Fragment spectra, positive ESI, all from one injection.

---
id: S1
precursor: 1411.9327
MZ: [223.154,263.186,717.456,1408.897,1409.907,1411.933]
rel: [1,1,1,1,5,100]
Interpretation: Best ion formula, uncertain: C78H132NaO20+. This scan alone may not settle the call. tR 6.9 min.

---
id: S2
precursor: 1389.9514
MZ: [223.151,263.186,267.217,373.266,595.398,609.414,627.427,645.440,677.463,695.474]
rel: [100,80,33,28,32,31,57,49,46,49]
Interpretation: Composition C78H133O20+; not identified further. Some main peaks are unassigned, so the spectrum may be mixed. tR 6.9 min.

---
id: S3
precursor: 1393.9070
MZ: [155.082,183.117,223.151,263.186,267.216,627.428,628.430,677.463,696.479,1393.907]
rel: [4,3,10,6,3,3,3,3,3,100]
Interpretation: Best ion formula, uncertain: C78H130NaO19+. Another ion of the same compound would help confirm this. tR 6.9 min.

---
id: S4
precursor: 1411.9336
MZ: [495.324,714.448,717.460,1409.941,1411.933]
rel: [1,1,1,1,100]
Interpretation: Best ion formula, uncertain: C78H132NaO20+. This scan alone may not settle the call. tR 7.0 min.

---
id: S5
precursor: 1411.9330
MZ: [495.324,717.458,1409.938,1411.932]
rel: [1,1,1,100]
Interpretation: Best ion formula, uncertain: C78H132NaO20+. This scan alone may not settle the call. tR 7.0 min.

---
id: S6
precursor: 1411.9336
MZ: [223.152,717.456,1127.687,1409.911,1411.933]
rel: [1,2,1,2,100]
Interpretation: Best ion formula, uncertain: C78H132NaO20+. tR 7.0 min.

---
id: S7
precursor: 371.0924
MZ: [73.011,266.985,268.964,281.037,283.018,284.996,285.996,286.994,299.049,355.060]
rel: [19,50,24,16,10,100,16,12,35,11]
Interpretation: Formula candidates: C15H19N2O7S+, score 0.15. tR 7.1 min.

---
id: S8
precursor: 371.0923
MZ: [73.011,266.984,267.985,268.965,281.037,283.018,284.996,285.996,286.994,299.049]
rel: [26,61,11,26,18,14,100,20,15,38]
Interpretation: Formula candidates: C15H19N2O7S+, score 0.15. tR 7.2 min.

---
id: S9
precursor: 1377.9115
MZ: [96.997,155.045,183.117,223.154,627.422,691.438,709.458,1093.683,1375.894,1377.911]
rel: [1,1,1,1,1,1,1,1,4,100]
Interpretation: Best ion formula, uncertain: C74H130NaO21+. Another ion of the same compound would help confirm this. tR 7.4 min.

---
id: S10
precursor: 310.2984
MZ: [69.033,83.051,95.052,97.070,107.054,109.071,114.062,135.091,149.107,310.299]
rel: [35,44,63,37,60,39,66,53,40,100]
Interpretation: By mass alone: 83.051 C5H7O+. tR 7.5 min.

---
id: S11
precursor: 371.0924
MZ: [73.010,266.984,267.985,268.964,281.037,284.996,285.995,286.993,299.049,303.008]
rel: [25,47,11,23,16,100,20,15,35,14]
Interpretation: Formula candidates: C15H19N2O7S+, score 0.15. tR 7.9 min.

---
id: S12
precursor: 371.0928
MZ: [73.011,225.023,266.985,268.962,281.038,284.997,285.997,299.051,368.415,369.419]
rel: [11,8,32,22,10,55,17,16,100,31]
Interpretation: Reads as iron adduct ion (FeC14H23N2O6+). tR 8.5 min.

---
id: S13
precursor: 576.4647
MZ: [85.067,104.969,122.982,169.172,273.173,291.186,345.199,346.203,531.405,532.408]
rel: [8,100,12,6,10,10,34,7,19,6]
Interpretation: Precursor loses C2H7N to 531.405. tR 9.0 min.

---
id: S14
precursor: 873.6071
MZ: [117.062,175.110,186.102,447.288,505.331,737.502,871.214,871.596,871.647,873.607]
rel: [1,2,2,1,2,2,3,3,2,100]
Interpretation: No annotation. tR 9.0 min.

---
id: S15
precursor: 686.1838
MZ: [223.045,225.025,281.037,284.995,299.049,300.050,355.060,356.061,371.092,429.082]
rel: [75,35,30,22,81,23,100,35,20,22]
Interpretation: Formula candidates: C29H37NO16P+, score 0.21. tR 9.1 min.

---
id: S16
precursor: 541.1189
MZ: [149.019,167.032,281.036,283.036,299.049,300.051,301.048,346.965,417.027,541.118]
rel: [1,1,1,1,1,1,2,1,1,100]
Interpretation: Formula candidates: C17H26N4O14P+, score 0.10. tR 9.4 min.

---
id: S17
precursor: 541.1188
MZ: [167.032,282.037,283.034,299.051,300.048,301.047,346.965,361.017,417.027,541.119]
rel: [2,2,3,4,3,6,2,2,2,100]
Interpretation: Formula candidates: C17H26N4O14P+, score 0.12. tR 9.5 min.

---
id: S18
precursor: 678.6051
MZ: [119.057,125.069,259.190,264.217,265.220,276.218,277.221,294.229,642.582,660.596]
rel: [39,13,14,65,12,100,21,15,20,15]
annotation: [null,null,"C14H27O4+","C13H30NO4+",null,"C14H30NO4+",null,"C14H32NO5+","C42H76NO3+ (loss of 2 H2O)","C42H78NO4+ (loss of H2O)"]
Interpretation: A weak lead: Cer 42:3;O4, C42H79NO5, [M+H]+. tR 9.9 min.

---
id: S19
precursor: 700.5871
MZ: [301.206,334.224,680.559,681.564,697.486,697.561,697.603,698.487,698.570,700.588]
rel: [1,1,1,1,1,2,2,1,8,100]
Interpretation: Formula candidates: C39H78N3O7+, score 0.27. tR 9.9 min.

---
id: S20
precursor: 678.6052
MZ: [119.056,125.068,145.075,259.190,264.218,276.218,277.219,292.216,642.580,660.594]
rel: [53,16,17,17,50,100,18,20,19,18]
annotation: [null,null,null,"C14H27O4+","C13H30NO4+","C14H30NO4+",null,null,"C42H76NO3+ (loss of 2 H2O)","C42H78NO4+ (loss of H2O)"]
Interpretation: A weak lead: Cer 42:3;O4, C42H79NO5, [M+H]+. tR 9.9 min.

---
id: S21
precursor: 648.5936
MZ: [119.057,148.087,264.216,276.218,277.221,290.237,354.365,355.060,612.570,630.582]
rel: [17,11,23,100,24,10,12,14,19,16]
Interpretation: Precursor loses H2O to 630.582, 2 H2O to 612.570. tR 10.0 min.

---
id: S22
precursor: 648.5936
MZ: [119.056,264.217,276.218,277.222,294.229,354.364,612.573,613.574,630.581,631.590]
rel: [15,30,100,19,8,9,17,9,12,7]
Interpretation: Precursor loses H2O to 630.581, 2 H2O to 612.573. tR 10.0 min.

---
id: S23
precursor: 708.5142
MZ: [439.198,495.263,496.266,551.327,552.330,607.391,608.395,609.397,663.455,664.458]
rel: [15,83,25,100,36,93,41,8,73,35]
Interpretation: Precursor loses C2H7N to 663.455. Formula candidates: C37H75NO9P+, score 0.08. tR 10.1 min.

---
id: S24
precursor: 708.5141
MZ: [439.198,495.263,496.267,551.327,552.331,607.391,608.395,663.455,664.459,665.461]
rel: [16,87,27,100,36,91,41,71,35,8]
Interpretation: Precursor loses C2H7N to 663.455. Formula candidates: C37H75NO9P+, score 0.10. tR 10.1 min.

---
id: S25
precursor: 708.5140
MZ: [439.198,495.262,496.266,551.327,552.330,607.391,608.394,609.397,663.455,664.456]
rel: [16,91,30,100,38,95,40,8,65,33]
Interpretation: Precursor loses C2H7N to 663.455. Formula candidates: C37H75NO9P+, score 0.09. tR 10.1 min.

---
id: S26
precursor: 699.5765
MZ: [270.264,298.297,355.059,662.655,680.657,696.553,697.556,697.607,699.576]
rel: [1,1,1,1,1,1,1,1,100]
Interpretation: Reads as inorganic or metal-containing ion. tR 10.2 min.

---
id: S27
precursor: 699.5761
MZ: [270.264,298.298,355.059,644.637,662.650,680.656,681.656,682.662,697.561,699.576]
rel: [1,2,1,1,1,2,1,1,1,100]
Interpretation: Reads as inorganic or metal-containing ion. This scan alone may not settle the call. tR 10.2 min.

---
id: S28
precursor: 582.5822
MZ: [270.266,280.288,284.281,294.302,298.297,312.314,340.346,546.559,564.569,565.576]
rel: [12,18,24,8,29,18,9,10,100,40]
annotation: [null,null,null,null,null,null,null,"C37H72NO+ (loss of 2 H2O)","C37H74NO2+ (loss of H2O)",null]
Interpretation: Likely the lipid Cer 37:0;O2 (C37H75NO3, [M+H]+). tR 11.3 min.

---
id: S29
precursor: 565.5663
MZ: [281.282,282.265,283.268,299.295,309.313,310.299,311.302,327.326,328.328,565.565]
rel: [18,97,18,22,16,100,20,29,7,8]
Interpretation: Formula candidates: C36H73N2O2+, score 0.24. tR 11.3 min.

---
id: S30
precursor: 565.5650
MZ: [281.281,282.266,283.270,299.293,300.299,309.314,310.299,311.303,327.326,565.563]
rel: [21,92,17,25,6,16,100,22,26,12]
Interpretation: Formula candidates: C36H73N2O2+, score 0.08. tR 11.3 min.

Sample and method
Source: Cyanobacteria
Mass spectrometer: maXis
This injection: method: C18 reversed phase, ESI, maXis Q-TOF
Dataset: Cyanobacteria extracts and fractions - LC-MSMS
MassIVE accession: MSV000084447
